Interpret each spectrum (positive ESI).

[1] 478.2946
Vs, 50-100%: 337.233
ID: Tentative composition C23H45NO7P+. This scan alone may not settle the call. Observed at 2222 s. CE 35.

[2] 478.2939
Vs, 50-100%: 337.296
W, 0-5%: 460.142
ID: Tentatively the lipid LPE 18:2 (C23H44NO7P, [M+H]+). This scan alone may not settle the call. Observed at 2224 s. CE 35.

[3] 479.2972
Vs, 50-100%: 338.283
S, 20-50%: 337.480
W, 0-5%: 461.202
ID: Tentatively the lipid LPE 18:2 (C23H44NO7P, [M+H]+). The selected precursor is its M+1 isotope peak. Observed at 2225 s. CE 35.

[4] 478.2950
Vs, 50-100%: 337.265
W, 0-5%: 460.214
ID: Tentative composition C23H45NO7P+. Observed at 2226 s. CE 35.

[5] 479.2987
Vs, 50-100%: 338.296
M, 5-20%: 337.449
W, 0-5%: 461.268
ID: Tentatively the lipid LPE 18:2 (C23H44NO7P, [M+H]+). The selected precursor is its M+1 isotope peak. Observed at 2226 s. CE 35.

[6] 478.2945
Vs, 50-100%: 337.239 [C20H33O4+]
W, 0-5%: 460.065
ID: Tentative composition C23H45NO7P+. This scan alone may not settle the call. Observed at 2227 s. CE 35.

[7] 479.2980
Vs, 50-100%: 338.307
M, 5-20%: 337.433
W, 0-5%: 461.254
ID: Tentatively the lipid LPE 18:2 (C23H44NO7P, [M+H]+). The selected precursor is its M+1 isotope peak. Observed at 2228 s. CE 35.

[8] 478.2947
Vs, 50-100%: 337.251 [C17H38O4P+]
W, 0-5%: 460.225
ID: Tentative composition C23H45NO7P+. This scan alone may not settle the call. Observed at 2229 s. CE 35.

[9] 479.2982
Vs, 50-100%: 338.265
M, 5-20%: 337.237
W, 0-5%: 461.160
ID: Tentative composition C23H45NO7P+. The selected precursor is its M+1 isotope peak. Observed at 2230 s. CE 35.

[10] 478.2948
Vs, 50-100%: 337.275 [C21H37O3+]
W, 0-5%: 460.314
ID: Tentative composition C23H45NO7P+. This scan alone may not settle the call. Observed at 2230 s. CE 35.

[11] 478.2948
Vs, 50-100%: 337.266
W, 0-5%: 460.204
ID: Tentative composition C23H45NO7P+. This scan alone may not settle the call. Observed at 2232 s. CE 35.

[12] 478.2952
Vs, 50-100%: 337.240 [C20H33O4+]
W, 0-5%: 460.248
ID: Tentative composition C23H45NO7P+. This scan alone may not settle the call. Observed at 2234 s. CE 35.

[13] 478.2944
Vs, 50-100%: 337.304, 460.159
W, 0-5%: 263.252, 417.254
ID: Tentative composition C23H45NO7P+. This scan alone may not settle the call. Some main peaks are unassigned, so the spectrum may be mixed. Observed at 2269 s. CE 35.

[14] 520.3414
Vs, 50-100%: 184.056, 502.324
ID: Tentative composition C26H51NO7P+. This scan alone may not settle the call. Observed at 2319 s. CE 35.

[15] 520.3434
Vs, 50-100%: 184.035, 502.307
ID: Tentative composition C26H51NO7P+. This scan alone may not settle the call. Some main peaks are unassigned, so the spectrum may be mixed. Observed at 2321 s. CE 35.

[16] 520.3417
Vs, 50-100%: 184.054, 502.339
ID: Likely formula C26H50NO7P ([M+H]+, ion C26H51NO7P+). Likely class: Glycerophospholipids. This scan alone may not settle the call. Observed at 2322 s. CE 35.

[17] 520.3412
Vs, 50-100%: 184.077 [C12H10NO+]
S, 20-50%: 502.329 [C26H49NO6P+ loss of H2O]
ID: Tentative composition C26H51NO7P+. Observed at 2323 s. CE 35.

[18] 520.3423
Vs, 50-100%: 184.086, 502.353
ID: Tentative composition C26H51NO7P+. This scan alone may not settle the call. Observed at 2325 s. CE 35.

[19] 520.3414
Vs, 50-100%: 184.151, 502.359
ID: Tentative composition C26H51NO7P+. This scan alone may not settle the call. Some main peaks are unassigned, so the spectrum may be mixed. Observed at 2327 s. CE 35.

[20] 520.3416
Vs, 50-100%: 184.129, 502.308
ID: Tentative composition C26H51NO7P+. This scan alone may not settle the call. Some main peaks are unassigned, so the spectrum may be mixed. Observed at 2328 s. CE 35.

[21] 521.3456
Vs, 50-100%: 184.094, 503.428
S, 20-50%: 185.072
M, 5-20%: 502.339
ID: Tentative composition C26H51NO7P+. The selected precursor is its M+1 isotope peak. Observed at 2328 s. CE 35.

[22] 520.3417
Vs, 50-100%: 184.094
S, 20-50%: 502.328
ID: Tentative composition C26H51NO7P+. This scan alone may not settle the call. Observed at 2330 s. CE 35.

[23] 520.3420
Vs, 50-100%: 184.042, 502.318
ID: Tentative composition C26H51NO7P+. This scan alone may not settle the call. Some main peaks are unassigned, so the spectrum may be mixed. Observed at 2331 s. CE 35.

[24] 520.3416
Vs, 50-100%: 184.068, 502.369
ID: Tentative composition C26H51NO7P+. This scan alone may not settle the call. Some main peaks are unassigned, so the spectrum may be mixed. Observed at 2333 s. CE 35.

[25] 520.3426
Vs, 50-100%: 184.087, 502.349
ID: Likely formula C26H50NO7P ([M+H]+, ion C26H51NO7P+). This scan alone may not settle the call. Observed at 2334 s. CE 35.

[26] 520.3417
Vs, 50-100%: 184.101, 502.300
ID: Tentative composition C26H51NO7P+. This scan alone may not settle the call. Observed at 2336 s. CE 35.

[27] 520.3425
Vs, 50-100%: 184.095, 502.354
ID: Tentative composition C26H51NO7P+. This scan alone may not settle the call. Observed at 2338 s. CE 35.

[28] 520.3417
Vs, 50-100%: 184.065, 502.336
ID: Tentative composition C26H51NO7P+. This scan alone may not settle the call. Observed at 2339 s. CE 35.

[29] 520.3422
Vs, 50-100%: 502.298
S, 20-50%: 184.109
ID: Tentative composition C26H51NO7P+. This scan alone may not settle the call. Some main peaks are unassigned, so the spectrum may be mixed. Observed at 2372 s. CE 35.

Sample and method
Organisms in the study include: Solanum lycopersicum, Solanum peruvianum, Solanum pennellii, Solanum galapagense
Instrument: LTQ-FT (Thermo Fisher Scientific)
Run details: cultivar: LA0716; tissue: fruit; organism: Solanum pennellii
Project: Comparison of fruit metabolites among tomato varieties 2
